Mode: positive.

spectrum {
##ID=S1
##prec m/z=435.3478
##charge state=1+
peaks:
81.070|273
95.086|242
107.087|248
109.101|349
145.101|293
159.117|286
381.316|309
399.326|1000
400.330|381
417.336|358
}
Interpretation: Likely Latimerol, CC(CCCC(CO)CO)C1CCC2C3C(O)CC4CC(O)CCC4(C)C3CC(O)C12C or a close isomer (C27H48O5, [M+H-H2O]+). Elutes at 3.9 min.
Peaks:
- 81.070 C6H9+
- 95.086 C7H11+
- 109.101 C8H13+
- 145.101 C11H13+
- 159.117 C12H15+
- 381.316 C27H41O+ loss of 3 H2O
- 399.326 C27H43O2+ loss of 2 H2O
- 417.336 C27H45O3+ loss of H2O

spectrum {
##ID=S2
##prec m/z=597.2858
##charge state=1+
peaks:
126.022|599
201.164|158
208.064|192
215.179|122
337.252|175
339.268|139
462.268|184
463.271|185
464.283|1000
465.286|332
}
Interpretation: Likely Taurochenodeoxycholic acid 3-sulfate, CC(CCC(=O)NCCS(=O)(=O)O)C1CCC2C3C(O)CC4CC(OS(=O)(=O)O)CCC4(C)C3CCC12C or a close isomer (C26H45NO9S2, [M+NH4]+). Class: Steroids and steroid derivatives. Elutes at 3.9 min.
Possible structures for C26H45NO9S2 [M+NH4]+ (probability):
- Taurochenodeoxycholic acid 3-sulfate, CC(CCC(=O)NCCS(=O)(=O)O)C1CCC2C3C(O)CC4CC(OS(=O)(=O)O)CCC4(C)C3CCC12C 37%
- Taurochenodeoxycholic acid 7-sulfate, CC(CCC(=O)NCCS(=O)(=O)O)C1CCC2C3C(OS(=O)(=O)O)CC4CC(O)CCC4(C)C3CCC12C 12%
- taurodeoxycholic acid 3-sulfate, CC(CCC(=O)NCCS(=O)(=O)O)C1CCC2C3CCC4CC(OS(=O)(=O)O)CCC4(C)C3CC(O)C12C 9%
- something else 42%
Peaks:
- 126.022 C2H8NO3S+
- 201.164 C15H21+
- 208.064 C7H14NO4S+
- 215.179 C16H23+
- 339.268 C24H35O+
- 463.271 C23H43O7S+ loss of C3H6N2O2S
- 464.283 C22H42NO9+ loss of C4H7NS2

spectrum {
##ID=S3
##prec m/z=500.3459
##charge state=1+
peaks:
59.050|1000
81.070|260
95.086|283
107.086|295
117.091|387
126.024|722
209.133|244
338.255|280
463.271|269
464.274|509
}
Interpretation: Fragments with one fitting formula: 107.086 C8H11+, 95.086 C7H11+, 81.070 C6H9+, 59.050 C3H7O+. Elutes at 3.9 min.

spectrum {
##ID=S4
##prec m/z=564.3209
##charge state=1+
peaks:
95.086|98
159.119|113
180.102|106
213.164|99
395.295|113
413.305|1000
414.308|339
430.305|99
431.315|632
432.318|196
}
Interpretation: C27H50NO9S+; most likely C27H46O9S as [M+NH4]+. No structure assigned. Elutes at 3.9 min.

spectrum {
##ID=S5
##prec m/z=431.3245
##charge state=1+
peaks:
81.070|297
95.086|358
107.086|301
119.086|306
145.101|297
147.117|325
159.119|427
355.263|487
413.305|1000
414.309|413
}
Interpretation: Best ion formula, uncertain: C26H43N2O3+. Another ion of the same compound would help confirm this. Elutes at 3.9 min.
Peaks:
- 81.070 C6H9+
- 95.086 C7H11+
- 107.086 C8H11+
- 119.086 C9H11+
- 145.101 C11H13+
- 147.117 C11H15+
- 355.263 C24H35O2+ loss of C2H8N2O

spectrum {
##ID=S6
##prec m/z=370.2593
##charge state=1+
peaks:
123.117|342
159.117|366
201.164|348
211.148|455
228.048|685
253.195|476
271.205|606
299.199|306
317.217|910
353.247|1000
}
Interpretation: C20H36NO5+; most likely C20H32O5 as [M+NH4]+. No structure assigned. Elutes at 4.0 min.
Peaks:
- 123.117 C9H15+
- 159.117 C12H15+
- 201.164 C15H21+ loss of C5H15NO5
- 253.195 C19H25+ loss of CH11NO5
- 271.205 C19H27O+ loss of CH9NO4
- 299.199 C20H27O2+ loss of H9NO3

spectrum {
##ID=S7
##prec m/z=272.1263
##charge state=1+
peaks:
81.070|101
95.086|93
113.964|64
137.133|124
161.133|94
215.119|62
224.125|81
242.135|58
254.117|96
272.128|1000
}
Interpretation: Best ion formula, uncertain: C16H18NO3+. Elutes at 4.0 min.
Peaks:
- 81.070 C6H9+ loss of C10H9NO3
- 95.086 C7H11+ loss of C9H7NO3
- 254.117 C16H16NO2+ loss of H2O
- 272.128 C16H18NO3+ (precursor)

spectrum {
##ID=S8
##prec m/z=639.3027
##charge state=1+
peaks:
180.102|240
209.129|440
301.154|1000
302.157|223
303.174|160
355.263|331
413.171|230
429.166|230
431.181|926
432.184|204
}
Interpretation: Not annotated. Elutes at 4.0 min.

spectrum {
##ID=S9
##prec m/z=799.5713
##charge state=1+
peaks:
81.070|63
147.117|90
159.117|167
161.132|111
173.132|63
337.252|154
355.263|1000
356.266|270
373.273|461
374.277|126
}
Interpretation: Best ion formula, uncertain: C48H79O9+. Another ion of the same compound would help confirm this. Elutes at 4.0 min.
Peaks:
- 81.070 C6H9+
- 147.117 C11H15+
- 159.117 C12H15+
- 161.132 C12H17+
- 173.132 C13H17+
- 337.252 C24H33O+
- 355.263 C24H35O2+
- 373.273 C24H37O3+

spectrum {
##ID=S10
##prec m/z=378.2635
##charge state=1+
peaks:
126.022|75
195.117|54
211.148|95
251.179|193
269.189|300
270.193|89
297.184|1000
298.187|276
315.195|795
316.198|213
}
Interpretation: C22H36NO4+; most likely C22H32O4 as [M+NH4]+. No structure assigned. Class: Prenol lipids. Elutes at 4.0 min.
Peaks:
- 195.117 C15H15+ loss of C7H21NO4
- 251.179 C19H23+ loss of C3H13NO4
- 269.189 C19H25O+ loss of C3H11NO3
- 297.184 C20H25O2+ loss of C2H11NO2
- 315.195 C20H27O3+ loss of C2H9NO

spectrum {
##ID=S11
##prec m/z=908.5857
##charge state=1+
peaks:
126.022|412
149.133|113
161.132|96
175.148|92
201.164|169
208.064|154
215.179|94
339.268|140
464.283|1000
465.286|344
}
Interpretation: Fragments with one fitting formula: 161.132 C12H17+, 149.133 C11H17+. Elutes at 4.0 min.

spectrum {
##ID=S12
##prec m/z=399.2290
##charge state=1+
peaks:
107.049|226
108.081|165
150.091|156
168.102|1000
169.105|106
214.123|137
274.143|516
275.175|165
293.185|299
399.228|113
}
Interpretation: C23H31N2O4+; most likely C23H30N2O4 as [M+H]+. No structure assigned. Elutes at 4.0 min.
Peaks:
- 107.049 C7H7O+
- 108.081 C7H10N+
- 150.091 C9H12NO+
- 168.102 C9H14NO2+
- 214.123 C14H16NO+ loss of C9H15NO3
- 274.143 C16H20NO3+ loss of C7H11NO
- 275.175 C16H23N2O2+ loss of C7H8O2
- 293.185 C16H25N2O3+ loss of C7H6O
- 399.228 C23H31N2O4+ (precursor)

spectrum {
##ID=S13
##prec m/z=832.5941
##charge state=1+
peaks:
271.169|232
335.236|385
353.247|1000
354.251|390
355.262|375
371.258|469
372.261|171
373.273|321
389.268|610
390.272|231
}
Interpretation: Best ion formula, uncertain: C48H82NO10+. Elutes at 4.0 min.
Peaks:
- 271.169 C18H23O2+
- 335.236 C24H31O+
- 353.247 C24H33O2+
- 355.262 C24H35O2+
- 371.258 C24H35O3+
- 373.273 C24H37O3+
- 389.268 C24H37O4+

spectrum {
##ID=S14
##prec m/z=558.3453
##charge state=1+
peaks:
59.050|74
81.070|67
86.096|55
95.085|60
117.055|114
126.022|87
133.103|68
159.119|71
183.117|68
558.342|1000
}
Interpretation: C29H52NO7S+; most likely C29H51NO7S as [M+H]+. No structure assigned. A better scan would help confirm this. Elutes at 4.0 min.
Peaks:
- 59.050 C3H7O+
- 81.070 C6H9+
- 86.096 C5H12N+
- 95.085 C7H11+
- 117.055 C5H9O3+
- 126.022 C2H8NO3S+
- 183.117 C14H15+
- 558.342 C29H52NO7S+ (precursor)

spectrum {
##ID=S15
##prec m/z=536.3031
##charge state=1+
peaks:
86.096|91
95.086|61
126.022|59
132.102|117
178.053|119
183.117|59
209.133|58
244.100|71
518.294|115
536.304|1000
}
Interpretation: Best ion formula, uncertain: C27H47NNaO6S+. Another ion of the same compound would help confirm this. Elutes at 4.1 min.
Peaks:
- 86.096 C5H12N+
- 95.086 C7H11+
- 126.022 C2H8NO3S+
- 132.102 C6H14NO2+
- 178.053 C6H12NO3S+
- 244.100 C11H18NO3S+
- 518.294 C27H45NNaO5S+ loss of H2O
- 536.304 C27H47NNaO6S+ (precursor)

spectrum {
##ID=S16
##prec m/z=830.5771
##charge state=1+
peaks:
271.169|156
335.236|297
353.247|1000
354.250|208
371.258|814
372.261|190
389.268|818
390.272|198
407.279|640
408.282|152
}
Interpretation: Tentatively 3-alpha-7-beta-12-keto, CC(CCC(=O)O)C1CCC2C3C(O)CC4CC(O)CCC4(C)C3CC(=O)C12C (C24H38O5, [2M+NH4]+). Another ion of the same compound would help confirm this. Elutes at 4.1 min.
Peaks:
- 271.169 C18H23O2+
- 335.236 C24H31O+
- 353.247 C24H33O2+
- 371.258 C24H35O3+
- 389.268 C24H37O4+
- 407.279 C24H39O5+

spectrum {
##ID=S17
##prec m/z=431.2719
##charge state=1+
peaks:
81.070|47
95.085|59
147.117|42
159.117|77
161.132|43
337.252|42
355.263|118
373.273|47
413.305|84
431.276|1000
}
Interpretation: Fragments with one fitting formula: 161.132 C12H17+, 159.117 C12H15+, 147.117 C11H15+, 95.085 C7H11+, 81.070 C6H9+. Elutes at 4.1 min.

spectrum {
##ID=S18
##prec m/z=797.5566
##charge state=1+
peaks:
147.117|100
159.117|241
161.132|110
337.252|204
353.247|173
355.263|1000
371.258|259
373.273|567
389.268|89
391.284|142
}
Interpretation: Fragments with one fitting formula: 161.132 C12H17+, 159.117 C12H15+, 147.117 C11H15+. Elutes at 4.1 min.

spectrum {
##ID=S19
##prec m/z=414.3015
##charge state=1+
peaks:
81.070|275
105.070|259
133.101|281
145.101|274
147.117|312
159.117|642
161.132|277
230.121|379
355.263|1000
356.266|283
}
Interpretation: [M+H-2H2O]+ of C26H43NO5; a weak lead is Glycoursodeoxycholic acid, CC(CCC(=O)NCC(=O)O)C1CCC2C3C(O)CC4CC(O)CCC4(C)C3CCC12C or something close to it. Elutes at 4.1 min.
Possible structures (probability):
- Glycoursodeoxycholic acid, CC(CCC(=O)NCC(=O)O)C1CCC2C3C(O)CC4CC(O)CCC4(C)C3CCC12C as [M+H-2H2O]+ 20%
- Glycohyodeoxycholic acid, CC(CCC(=O)NCC(=O)O)C1CCC2C3CC(O)C4CC(O)CCC4(C)C3CCC12C as [M+H-2H2O]+ 8%
- CC(CCC(=O)O)C1CCC2C3C(O)CC4CC(OC(=O)CN)CCC4(C)C3CCC12C as [M+H-2H2O]+ 7%
- CC(CCC(=O)NCC(=O)O)C1CCC2C3CC=C4CC(O)CCC4(C)C3CCC12C as [M+H-H2O]+ 4%
- something else 61%
Peaks:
- 81.070 C6H9+
- 105.070 C8H9+
- 133.101 C10H13+
- 145.101 C11H13+
- 147.117 C11H15+
- 159.117 C12H15+
- 161.132 C12H17+
- 355.263 C24H35O2+ loss of C2H5NO

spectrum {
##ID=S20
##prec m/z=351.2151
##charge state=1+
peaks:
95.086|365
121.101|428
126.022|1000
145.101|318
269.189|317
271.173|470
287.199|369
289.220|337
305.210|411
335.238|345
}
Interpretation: Composition C20H31O5+; not identified further. Elutes at 4.2 min.
Peaks:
- 95.086 C7H11+
- 121.101 C9H13+
- 145.101 C11H13+
- 269.189 C19H25O+ loss of CH6O4
- 287.199 C19H27O2+ loss of CH2O2 + H2O
- 305.210 C19H29O3+ loss of CH2O2

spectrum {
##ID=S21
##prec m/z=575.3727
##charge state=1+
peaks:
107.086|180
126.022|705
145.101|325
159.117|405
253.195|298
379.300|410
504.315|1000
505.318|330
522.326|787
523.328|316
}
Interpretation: [M+NH4]+ of C29H51NO7S; a weak lead is CC(CCCC(C)C1CCC2C3C(O)CC4CC(O)CCC4(C)C3CC(O)C12C)C(=O)NCCS(=O)(=O)O or something close to it. Class: Steroids and steroid derivatives. Elutes at 4.2 min.
Possible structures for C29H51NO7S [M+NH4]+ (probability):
- CC(CCCC(C)C1CCC2C3C(O)CC4CC(O)CCC4(C)C3CC(O)C12C)C(=O)NCCS(=O)(=O)O 27%
- CC(CCCC(C)C1CCC2C3C(O)CC4CC(O)CC(O)C4(C)C3CCC12C)C(=O)NCCS(=O)(=O)O 3%
- something else 70%
Peaks:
- 107.086 C8H11+
- 126.022 C2H8NO3S+
- 145.101 C11H13+
- 159.117 C12H15+
- 253.195 C19H25+
- 504.315 C29H46NO4S+ loss of H9NO3
- 522.326 C29H48NO5S+ loss of 2 H2O + NH3

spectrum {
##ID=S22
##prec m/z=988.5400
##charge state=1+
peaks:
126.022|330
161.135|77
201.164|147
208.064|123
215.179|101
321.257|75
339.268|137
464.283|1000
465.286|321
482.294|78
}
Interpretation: Unknown. Elutes at 4.2 min.

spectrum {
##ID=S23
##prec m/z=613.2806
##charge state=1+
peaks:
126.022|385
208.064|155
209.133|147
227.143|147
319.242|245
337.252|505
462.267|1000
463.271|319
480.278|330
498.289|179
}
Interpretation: [M+NH4]+ of C26H45NO10S2; a weak lead is 3-Sulfocholyltaurine, CC(CCC(=O)NCCS(=O)(=O)O)C1CCC2C3C(O)CC4CC(OS(=O)(=O)O)CCC4(C)C3CC(O)C12C or something close to it. Elutes at 4.2 min.
Possible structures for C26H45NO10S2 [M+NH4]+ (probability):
- 3-Sulfocholyltaurine, CC(CCC(=O)NCCS(=O)(=O)O)C1CCC2C3C(O)CC4CC(OS(=O)(=O)O)CCC4(C)C3CC(O)C12C 28%
- CC(CCC(=O)NCCS(=O)(=O)O)C1CCC2C3C(OS(=O)(=O)O)CC4CC(O)CCC4(C)C3CC(O)C12C 14%
- CC(CCC(=O)NCCS(=O)(=O)O)C1CCC2C3C(O)CC4CC(O)CCC4(C)C3CC(OS(=O)(=O)O)C12C (in silico) 3%
- something else 55%
Peaks:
- 126.022 C2H8NO3S+
- 208.064 C7H14NO4S+
- 227.143 C16H19O+
- 462.267 C22H40NO9+ loss of C4H9NOS2
- 480.278 C22H42NO10+ loss of C4H7NS2
- 498.289 C23H48NO6S2+ loss of C3HNO4

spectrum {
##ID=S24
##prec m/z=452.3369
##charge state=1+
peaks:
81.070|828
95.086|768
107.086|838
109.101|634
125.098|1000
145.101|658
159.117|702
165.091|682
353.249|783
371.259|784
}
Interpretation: Best ion formula, uncertain: C26H46NO5+. Elutes at 4.2 min.
Peaks:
- 81.070 C6H9+
- 95.086 C7H11+
- 107.086 C8H11+
- 109.101 C8H13+
- 145.101 C11H13+
- 159.117 C12H15+
- 165.091 C10H13O2+
- 353.249 C24H33O2+ loss of C2H13NO3
- 371.259 C24H35O3+ loss of C2H11NO2

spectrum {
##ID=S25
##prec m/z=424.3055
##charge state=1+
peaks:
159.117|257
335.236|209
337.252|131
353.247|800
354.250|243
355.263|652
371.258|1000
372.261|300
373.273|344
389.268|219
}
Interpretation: [M+NH4]+ of C24H38O5; a weak lead is 3-alpha-7-beta-12-keto, CC(CCC(=O)O)C1CCC2C3C(O)CC4CC(O)CCC4(C)C3CC(=O)C12C or something close to it. Elutes at 4.2 min.
Possible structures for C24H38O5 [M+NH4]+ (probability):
- 3-alpha-7-beta-12-keto, CC(CCC(=O)O)C1CCC2C3C(O)CC4CC(O)CCC4(C)C3CC(=O)C12C 42%
- 6alpha,7alpha-Dihydroxy-3-oxo-5beta-cholan-24-oic Acid, CC(CCC(=O)O)C1CCC2C3C(O)C(O)C4CC(=O)CCC4(C)C3CCC12C 11%
- 6beta,12alpha-Dihydroxy-3-oxo-5beta-cholan-24-oic Acid, CC(CCC(=O)O)C1CCC2C3CC(O)C4CC(=O)CCC4(C)C3CC(O)C12C 5%
- CC(CCC(=O)O)C1CCC2C3CCC4CC(O)CC(=O)C4(C)C3CC(O)C12C 4%
- CC(CCC(=O)O)C1CCC2C3OC(=O)CC4CC(O)CCC4(C)C3CCC12C 3%
- something else 35%
Peaks:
- 159.117 C12H15+
- 335.236 C24H31O+ loss of H11NO4
- 353.247 C24H33O2+ loss of H9NO3
- 371.258 C24H35O3+ loss of 2 H2O + NH3
- 389.268 C24H37O4+ loss of H2O + NH3

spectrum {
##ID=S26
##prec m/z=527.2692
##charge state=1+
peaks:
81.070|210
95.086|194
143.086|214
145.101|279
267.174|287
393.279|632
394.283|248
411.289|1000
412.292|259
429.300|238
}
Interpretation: C27H43O8S+; most likely C27H42O8S as [M+H]+. No structure assigned. Elutes at 4.2 min.
Peaks:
- 81.070 C6H9+
- 95.086 C7H11+
- 143.086 C11H11+
- 145.101 C11H13+
- 267.174 C19H23O+
- 429.300 C27H41O4+ loss of H2O4S

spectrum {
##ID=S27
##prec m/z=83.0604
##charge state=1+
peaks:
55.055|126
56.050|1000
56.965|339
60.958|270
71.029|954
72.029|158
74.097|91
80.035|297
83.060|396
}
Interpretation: Composition C4H7N2+; not identified further. A better scan would help confirm this. Some main peaks are unassigned, so the spectrum may be mixed. Elutes at 4.2 min.

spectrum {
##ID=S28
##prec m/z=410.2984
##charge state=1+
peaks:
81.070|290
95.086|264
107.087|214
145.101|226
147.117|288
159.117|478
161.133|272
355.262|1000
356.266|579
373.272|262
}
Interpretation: Likely Muricholic acid, CC(CCC(=O)O)C1CCC2C3C(O)C(O)C4CC(O)CCC4(C)C3CCC12C or a close isomer (C24H40O5, [M+H]+). Class: Steroids and steroid derivatives. What was isolated is the M+1 isotope of that ion. Elutes at 4.3 min.

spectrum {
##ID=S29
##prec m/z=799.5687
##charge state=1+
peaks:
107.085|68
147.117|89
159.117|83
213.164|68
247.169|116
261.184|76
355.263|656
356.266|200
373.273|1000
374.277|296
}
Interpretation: Best ion formula, uncertain: C48H79O9+. Another ion of the same compound would help confirm this. Elutes at 4.3 min.
Peaks:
- 107.085 C8H11+
- 147.117 C11H15+
- 159.117 C12H15+
- 213.164 C16H21+
- 247.169 C16H23O2+
- 261.184 C17H25O2+
- 355.263 C24H35O2+
- 373.273 C24H37O3+

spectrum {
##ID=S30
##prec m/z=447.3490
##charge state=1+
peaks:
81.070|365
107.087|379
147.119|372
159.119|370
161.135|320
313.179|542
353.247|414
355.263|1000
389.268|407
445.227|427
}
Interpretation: Best ion formula, uncertain: C28H47O4+. A better scan would help confirm this. Some main peaks are unassigned, so the spectrum may be mixed. Elutes at 4.3 min.

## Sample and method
Source: Mus musculus
Mass spectrometer: Q-Exactive
Study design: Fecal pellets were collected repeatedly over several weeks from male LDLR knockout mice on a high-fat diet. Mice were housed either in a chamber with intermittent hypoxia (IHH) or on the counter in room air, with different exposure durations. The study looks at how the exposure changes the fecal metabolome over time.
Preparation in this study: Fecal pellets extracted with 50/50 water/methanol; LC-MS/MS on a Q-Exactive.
Medium: high-fat diet
Genotype: LDLR knockout
Extract: 50/50 water/methanol
Treatment: intermittent hypoxia (IHH)
Setting: In chamber
Cage: 1
Latitude and longitude as deposited: 32.84 N, 117.26 W
Material: feces
Time: collection 6
Dose: 8 weeks
Title: Mouse Fecal Metabolites
Tags: Mouse, Fecal, Feces
